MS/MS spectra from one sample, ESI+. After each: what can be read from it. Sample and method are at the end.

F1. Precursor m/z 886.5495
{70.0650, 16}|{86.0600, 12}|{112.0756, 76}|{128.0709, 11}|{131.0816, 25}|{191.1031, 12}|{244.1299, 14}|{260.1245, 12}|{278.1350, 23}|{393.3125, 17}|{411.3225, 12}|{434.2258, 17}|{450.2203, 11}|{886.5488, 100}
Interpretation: Small ions: 131.0816 C5H11N2O2+, 128.0709 C6H10NO2+, 86.0600 C4H8NO+, 70.0650 C4H8N+. Observed at 11.8 min.

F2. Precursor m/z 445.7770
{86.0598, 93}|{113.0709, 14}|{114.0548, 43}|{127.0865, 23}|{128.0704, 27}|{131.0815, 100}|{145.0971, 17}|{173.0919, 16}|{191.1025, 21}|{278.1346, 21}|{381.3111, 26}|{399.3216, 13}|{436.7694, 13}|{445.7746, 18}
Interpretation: Small ions: 173.0919 C7H13N2O3+, 145.0971 C6H13N2O2+, 131.0815 C5H11N2O2+, 114.0548 C5H8NO2+, 113.0709 C5H9N2O+, 86.0598 C4H8NO+. Observed at 12.1 min.

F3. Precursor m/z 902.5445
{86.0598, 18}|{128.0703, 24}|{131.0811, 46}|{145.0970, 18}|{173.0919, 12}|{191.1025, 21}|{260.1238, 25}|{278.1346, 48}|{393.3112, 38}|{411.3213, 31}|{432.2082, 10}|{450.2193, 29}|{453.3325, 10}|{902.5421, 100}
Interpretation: Likely formula C42H75N7O14 ([M+H]+, ion C42H76N7O14+). Estimated probability 0.71. Observed at 12.2 min.
Ranked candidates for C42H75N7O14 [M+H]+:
CCCCCCC=CCCCCCCCC(O)CC(=O)NC(CCCN(O)C(C)=O)C(=O)NC(CCCN(O)C(C)=O)C(=O)NC(CO)C(=O)NC(CCCN(O)C(C)=O)C(=O)O (in silico): 11%
other: 89%
Fragment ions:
86.0598 C4H8NO+
128.0703 C6H10NO2+
131.0811 C5H11N2O2+
145.0970 C6H13N2O2+
173.0919 C7H13N2O3+
191.1025 C7H15N2O4+
260.1238 C10H18N3O5+
393.3112 C23H41N2O3+
902.5421 C42H76N7O14+ precursor

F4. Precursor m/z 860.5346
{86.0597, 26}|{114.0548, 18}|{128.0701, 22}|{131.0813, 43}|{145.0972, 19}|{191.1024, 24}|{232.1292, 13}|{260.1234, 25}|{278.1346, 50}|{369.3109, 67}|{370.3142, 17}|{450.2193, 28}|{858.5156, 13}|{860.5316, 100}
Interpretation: Likely formula C40H73N7O13 ([M+H]+, ion C40H74N7O13+). Estimated probability 0.84. Observed at 12.2 min.
Ranked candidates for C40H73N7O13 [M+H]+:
CCCCCCCCCCCCCCCC(=O)NC(CCCN(O)C(C)=O)C(=O)NC(CCCN(O)C(C)=O)C(=O)NC(CO)C(=O)NC(CCCN(O)C(C)=O)C(=O)O (in silico): 20%
other: 80%
Fragment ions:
86.0597 C4H8NO+
114.0548 C5H8NO2+
128.0701 C6H10NO2+
131.0813 C5H11N2O2+
145.0972 C6H13N2O2+
191.1024 C7H15N2O4+
260.1234 C10H18N3O5+
369.3109 C21H41N2O3+
860.5316 C40H74N7O13+ precursor

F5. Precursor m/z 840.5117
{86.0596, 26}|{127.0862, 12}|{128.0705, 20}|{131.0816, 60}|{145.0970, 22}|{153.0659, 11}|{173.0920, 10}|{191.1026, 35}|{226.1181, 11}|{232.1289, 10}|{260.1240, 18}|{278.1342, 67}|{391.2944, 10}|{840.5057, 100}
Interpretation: Small ions: 173.0920 C7H13N2O3+, 153.0659 C7H9N2O2+, 145.0970 C6H13N2O2+, 131.0816 C5H11N2O2+, 86.0596 C4H8NO+. Observed at 12.4 min.

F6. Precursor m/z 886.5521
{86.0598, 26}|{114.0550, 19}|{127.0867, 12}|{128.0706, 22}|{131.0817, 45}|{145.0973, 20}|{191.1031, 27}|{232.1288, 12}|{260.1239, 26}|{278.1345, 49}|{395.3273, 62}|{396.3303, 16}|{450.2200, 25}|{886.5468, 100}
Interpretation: Small ions: 145.0973 C6H13N2O2+, 131.0817 C5H11N2O2+, 128.0706 C6H10NO2+, 127.0867 C6H11N2O+, 114.0550 C5H8NO2+, 86.0598 C4H8NO+. Observed at 12.6 min.

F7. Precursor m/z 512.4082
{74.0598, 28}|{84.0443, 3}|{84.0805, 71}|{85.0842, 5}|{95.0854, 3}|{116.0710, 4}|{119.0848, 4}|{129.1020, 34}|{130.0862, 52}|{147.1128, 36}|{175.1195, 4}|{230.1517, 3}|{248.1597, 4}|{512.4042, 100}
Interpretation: Ion formula probably C28H54N3O5+. Estimated probability 0.86. Observed at 12.7 min.
Fragment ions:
74.0598 C3H8NO+
84.0443 C4H6NO+
84.0805 C5H10N+
95.0854 C7H11+
116.0710 C5H10NO2+
119.0848 C9H11+
129.1020 C6H13N2O+
130.0862 C6H12NO2+
147.1128 C6H15N2O2+
248.1597 C10H22N3O4+
512.4042 C28H54N3O5+ precursor

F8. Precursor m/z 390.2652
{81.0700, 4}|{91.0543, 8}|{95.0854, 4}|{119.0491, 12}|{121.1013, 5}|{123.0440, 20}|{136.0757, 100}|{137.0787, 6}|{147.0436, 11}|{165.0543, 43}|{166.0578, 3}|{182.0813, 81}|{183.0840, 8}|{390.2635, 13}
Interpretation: A weak lead: FA 14:1 amide of tyrosine, C23H35NO4, [M+H]+. Estimated probability 0.66. Observed at 12.8 min.
Fragment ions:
91.0543 C7H7+
119.0491 C8H7O+
121.1013 C9H13+
123.0440 C7H7O2+
136.0757 C8H10NO+
147.0436 C9H7O2+
165.0543 C9H9O3+
182.0813 C9H12NO3+
390.2635 C23H36NO4+ precursor

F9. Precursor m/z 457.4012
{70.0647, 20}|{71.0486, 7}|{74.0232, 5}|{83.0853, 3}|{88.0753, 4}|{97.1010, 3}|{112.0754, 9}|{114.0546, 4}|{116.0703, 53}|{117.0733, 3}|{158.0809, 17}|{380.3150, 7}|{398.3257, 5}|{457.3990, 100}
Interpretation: Ranked ion formulas (unconfirmed): C26H53N2O4+, score 0.56. The first would be C26H52N2O4 as [M+H]+. Under C26H53N2O4+: fragment formulas: 398.3257 C23H44NO4+, 380.3150 C23H42NO3+, 158.0809 C7H12NO3+, 116.0703 C5H10NO2+, 114.0546 C5H8NO2+, 112.0754 C6H10NO+, 97.1010 C7H13+, 88.0753 C4H10NO+, 83.0853 C6H11+, 74.0232 C2H4NO2+, 71.0486 C4H7O+, 70.0647 C4H8N+. Observed at 12.9 min.

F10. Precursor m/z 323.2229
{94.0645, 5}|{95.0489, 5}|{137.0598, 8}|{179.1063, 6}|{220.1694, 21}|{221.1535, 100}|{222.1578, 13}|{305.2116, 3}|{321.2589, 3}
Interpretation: Ion formula probably C19H31O4+. Estimated probability 0.60. Observed at 12.9 min.
Fragment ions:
95.0489 C6H7O+
137.0598 C8H9O2+
179.1063 C11H15O2+
221.1535 C14H21O2+

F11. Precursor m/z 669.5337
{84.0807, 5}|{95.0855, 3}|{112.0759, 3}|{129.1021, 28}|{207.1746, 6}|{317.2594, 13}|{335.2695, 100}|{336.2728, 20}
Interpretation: Ion formula probably C40H69N4O4+. Likely class: Carboxylic acids and derivatives. Estimated probability 0.74. Observed at 13.0 min.
Fragment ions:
84.0807 C5H10N+
129.1021 C6H13N2O+
207.1746 C14H23O+
317.2594 C20H33N2O+
335.2695 C20H35N2O2+

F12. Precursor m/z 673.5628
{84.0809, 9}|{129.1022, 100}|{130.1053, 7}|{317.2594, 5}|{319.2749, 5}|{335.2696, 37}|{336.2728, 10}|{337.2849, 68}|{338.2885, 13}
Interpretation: Ion formula probably C40H73N4O4+. Estimated probability 0.74. Observed at 13.2 min.
Fragment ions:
84.0809 C5H10N+
129.1022 C6H13N2O+
317.2594 C20H33N2O+
319.2749 C20H35N2O+
335.2696 C20H35N2O2+
337.2849 C20H37N2O2+

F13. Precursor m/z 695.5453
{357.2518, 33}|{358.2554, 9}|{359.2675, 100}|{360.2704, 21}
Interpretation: Ion formula probably C40H72N4NaO4+. Estimated probability 0.69. Observed at 13.2 min.

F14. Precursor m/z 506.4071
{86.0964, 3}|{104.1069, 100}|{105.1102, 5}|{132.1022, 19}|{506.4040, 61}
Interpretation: Small ions: 132.1022 C6H14NO2+, 104.1069 C5H14NO+. Ranked ion formulas (unconfirmed): C27H56NO7+, score 0.81. Observed at 13.3 min.

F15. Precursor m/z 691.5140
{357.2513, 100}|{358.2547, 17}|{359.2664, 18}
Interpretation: Ranked ion formulas (unconfirmed): C36H71N2O10+, score 0.10. Observed at 13.3 min.

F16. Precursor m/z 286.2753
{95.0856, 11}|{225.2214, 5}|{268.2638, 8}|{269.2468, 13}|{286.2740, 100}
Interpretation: Likely Pentadecanoyl Ethanolamide, CCCCCCCCCCCCCCC(=O)NCCO or a close isomer (C17H35NO2, [M+H]+). Estimated probability 0.74. Observed at 13.8 min.
Ranked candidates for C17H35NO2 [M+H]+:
Pentadecanoyl Ethanolamide, CCCCCCCCCCCCCCC(=O)NCCO: 11%
other: 89%
Fragment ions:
95.0856 C7H11+
225.2214 C15H29O+ (C2H7NO lost)
268.2638 C17H34NO+ (H2O lost)
269.2468 C17H33O2+ (NH3 lost)
286.2740 C17H36NO2+ precursor

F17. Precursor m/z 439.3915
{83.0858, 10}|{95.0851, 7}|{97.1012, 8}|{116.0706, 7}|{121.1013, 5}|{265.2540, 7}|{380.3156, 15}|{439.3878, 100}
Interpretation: Ion formula probably C26H51N2O3+. Estimated probability 0.66. Observed at 14.0 min.
Fragment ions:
83.0858 C6H11+
95.0851 C7H11+
97.1012 C7H13+
116.0706 C5H10NO2+
121.1013 C9H13+
380.3156 C23H42NO3+ (C3H9N lost)
439.3878 C26H51N2O3+ precursor

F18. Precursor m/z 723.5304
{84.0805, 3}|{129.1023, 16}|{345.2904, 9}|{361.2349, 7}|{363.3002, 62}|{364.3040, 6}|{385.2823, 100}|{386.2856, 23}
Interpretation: Small ions: 129.1023 C6H13N2O+. Ranked ion formulas (unconfirmed): C37H76N2O9P+, score 0.24. Observed at 14.5 min.

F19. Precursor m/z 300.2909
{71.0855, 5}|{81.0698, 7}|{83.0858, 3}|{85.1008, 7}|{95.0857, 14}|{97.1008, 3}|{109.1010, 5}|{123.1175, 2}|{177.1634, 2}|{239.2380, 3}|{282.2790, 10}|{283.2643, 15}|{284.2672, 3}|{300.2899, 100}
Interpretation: Likely Palmitoylethanolamide, CCCCCCCCCCCCCCCC(=O)NCCO or a close isomer (C18H37NO2, [M+H]+). Estimated probability 0.75. Observed at 14.6 min.
Ranked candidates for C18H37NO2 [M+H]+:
Palmitoylethanolamide, CCCCCCCCCCCCCCCC(=O)NCCO: 75%
2-aminoethyl hexadecanoate, CCCCCCCCCCCCCCCC(=O)OCCN: 4%
other: 21%
Fragment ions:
71.0855 C5H11+
81.0698 C6H9+
83.0858 C6H11+
85.1008 C6H13+
95.0857 C7H11+
97.1008 C7H13+
109.1010 C8H13+
123.1175 C9H15+
239.2380 C16H31O+ (C2H7NO lost)
282.2790 C18H36NO+ (H2O lost)
283.2643 C18H35O2+ (NH3 lost)
300.2899 C18H38NO2+ precursor

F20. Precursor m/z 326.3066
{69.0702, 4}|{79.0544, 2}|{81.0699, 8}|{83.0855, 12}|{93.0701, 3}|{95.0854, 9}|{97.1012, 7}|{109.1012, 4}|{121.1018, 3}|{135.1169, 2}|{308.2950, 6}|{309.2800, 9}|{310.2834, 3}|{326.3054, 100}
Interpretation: A weak lead: NAE 18:1, C20H39NO2, [M+H]+. Estimated probability 0.51. Observed at 15.0 min.
Fragment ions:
69.0702 C5H9+
79.0544 C6H7+
81.0699 C6H9+
83.0855 C6H11+
93.0701 C7H9+
95.0854 C7H11+
97.1012 C7H13+
109.1012 C8H13+
121.1018 C9H13+
135.1169 C10H15+
308.2950 C20H38NO+ (H2O lost)
309.2800 C20H37O2+ (NH3 lost)
326.3054 C20H40NO2+ precursor

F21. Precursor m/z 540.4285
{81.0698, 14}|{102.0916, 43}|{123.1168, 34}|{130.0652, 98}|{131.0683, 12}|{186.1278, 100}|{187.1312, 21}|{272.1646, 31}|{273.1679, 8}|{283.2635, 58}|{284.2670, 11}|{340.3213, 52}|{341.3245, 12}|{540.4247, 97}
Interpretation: Likely formula C31H57NO6 ([M+H]+, ion C31H58NO6+). A better scan would help confirm this. Estimated probability 0.87. Observed at 15.2 min.
Ranked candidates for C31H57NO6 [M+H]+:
CCCCCCCCCCCCCCCC(=O)OCCN1C(C)(C)CC(OC(=O)CCC(=O)O)CC1(C)C (in silico): 18%
other: 82%
Fragment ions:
81.0698 C6H9+
102.0916 C5H12NO+
123.1168 C9H15+
130.0652 C9H8N+
186.1278 C13H16N+
272.1646 C17H22NO2+
283.2635 C18H35O2+
340.3213 C21H42NO2+
540.4247 C31H58NO6+ precursor

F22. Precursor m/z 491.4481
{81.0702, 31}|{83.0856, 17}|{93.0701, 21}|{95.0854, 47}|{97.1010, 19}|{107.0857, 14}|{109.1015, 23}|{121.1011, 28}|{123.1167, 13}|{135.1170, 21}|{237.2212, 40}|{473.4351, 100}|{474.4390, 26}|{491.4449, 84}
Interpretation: A weak lead: FA 32:3;O, C32H58O3, [M+H]+. Estimated probability 0.72. Observed at 15.6 min.
Fragment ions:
81.0702 C6H9+
83.0856 C6H11+
93.0701 C7H9+
95.0854 C7H11+
97.1010 C7H13+
107.0857 C8H11+
109.1015 C8H13+
121.1011 C9H13+
123.1167 C9H15+
135.1170 C10H15+
237.2212 C16H29O+
473.4351 C32H57O2+ (H2O lost)
491.4449 C32H59O3+ precursor

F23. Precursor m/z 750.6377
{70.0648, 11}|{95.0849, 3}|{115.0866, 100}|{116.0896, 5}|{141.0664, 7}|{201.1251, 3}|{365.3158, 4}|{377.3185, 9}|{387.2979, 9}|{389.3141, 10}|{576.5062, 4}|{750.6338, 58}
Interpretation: Small ions: 115.0866 C5H11N2O+, 70.0648 C4H8N+. Observed at 16.0 min.

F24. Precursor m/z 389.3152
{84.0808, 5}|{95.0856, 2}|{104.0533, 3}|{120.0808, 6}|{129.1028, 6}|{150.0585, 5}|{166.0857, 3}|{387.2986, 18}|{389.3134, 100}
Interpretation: Small ions: 129.1028 C6H13N2O+, 120.0808 C8H10N+, 95.0856 C7H11+, 84.0808 C5H10N+. Observed at 16.0 min.

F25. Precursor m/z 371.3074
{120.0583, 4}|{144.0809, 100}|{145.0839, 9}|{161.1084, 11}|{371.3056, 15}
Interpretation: Likely tryptamine-C14:0, CCCCCCCCCCCCCC(=O)NCCc1c[nH]c2ccccc12 or a close isomer (C24H38N2O, [M+H]+). Likely class: Indoles and derivatives. Estimated probability 0.87. Observed at 16.2 min.
Ranked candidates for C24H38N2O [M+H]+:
tryptamine-C14:0, CCCCCCCCCCCCCC(=O)NCCc1c[nH]c2ccccc12: 47%
other: 53%
Fragment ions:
144.0809 C10H10N+
371.3056 C24H39N2O+ precursor

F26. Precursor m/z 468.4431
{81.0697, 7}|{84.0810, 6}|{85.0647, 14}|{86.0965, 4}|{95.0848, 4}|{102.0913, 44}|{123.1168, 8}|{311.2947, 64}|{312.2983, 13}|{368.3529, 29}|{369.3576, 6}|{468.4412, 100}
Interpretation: Tentatively CCCCCCCCCCCCCCCCCC(=O)OCCN1C(C)(C)CC(O)CC1(C)C or a related isomer (C29H57NO3, [M+H]+). Likely class: Fatty Acyls. Estimated probability 0.58. Observed at 16.4 min.
Ranked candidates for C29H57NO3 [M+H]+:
CCCCCCCCCCCCCCCCCC(=O)OCCN1C(C)(C)CC(O)CC1(C)C: 58%
other: 42%
Fragment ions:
81.0697 C6H9+
84.0810 C5H10N+
85.0647 C5H9O+
86.0965 C5H12N+
95.0848 C7H11+
102.0913 C5H12NO+
123.1168 C9H15+
311.2947 C20H39O2+
368.3529 C23H46NO2+
468.4412 C29H58NO3+ precursor

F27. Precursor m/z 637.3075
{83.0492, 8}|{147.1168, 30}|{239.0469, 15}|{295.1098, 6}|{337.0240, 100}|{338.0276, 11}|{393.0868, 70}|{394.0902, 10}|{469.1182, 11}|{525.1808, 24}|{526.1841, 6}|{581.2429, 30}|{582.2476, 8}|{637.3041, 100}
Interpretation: Ion formula probably C33H51O8P2+. Estimated probability 0.58. Observed at 16.7 min.
Ranked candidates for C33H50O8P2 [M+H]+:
CC(C)(C)c1ccc(OP2(=O)OCC3(CO2)COP(=O)(Oc2ccc(C(C)(C)C)cc2C(C)(C)C)OC3)c(C(C)(C)C)c1: 46%
other: 54%
Fragment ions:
83.0492 C5H7O+
147.1168 C11H15+
239.0469 C11H12O4P+
295.1098 C15H20O4P+
337.0240 C11H15O8P2+
393.0868 C15H23O8P2+
469.1182 C21H27O8P2+
525.1808 C25H35O8P2+
581.2429 C29H43O8P2+ (C4H8 lost)
637.3041 C33H51O8P2+ precursor

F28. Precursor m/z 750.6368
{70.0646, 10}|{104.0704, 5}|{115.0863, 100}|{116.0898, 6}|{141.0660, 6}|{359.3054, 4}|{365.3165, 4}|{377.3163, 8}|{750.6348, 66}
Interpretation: Small ions: 141.0660 C6H9N2O2+, 115.0863 C5H11N2O+, 70.0646 C4H8N+. Observed at 17.0 min.

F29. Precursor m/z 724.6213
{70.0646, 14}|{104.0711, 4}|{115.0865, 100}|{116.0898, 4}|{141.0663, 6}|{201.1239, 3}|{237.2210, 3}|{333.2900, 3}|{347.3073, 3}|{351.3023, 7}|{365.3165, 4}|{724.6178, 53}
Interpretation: Small ions: 115.0865 C5H11N2O+, 70.0646 C4H8N+. Observed at 17.2 min.

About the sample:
Species: Vibrio coralliilyticus
Instrument: impact II
Extract: fresh (wet) material
Material: bacterial culture from coral isolate
Repository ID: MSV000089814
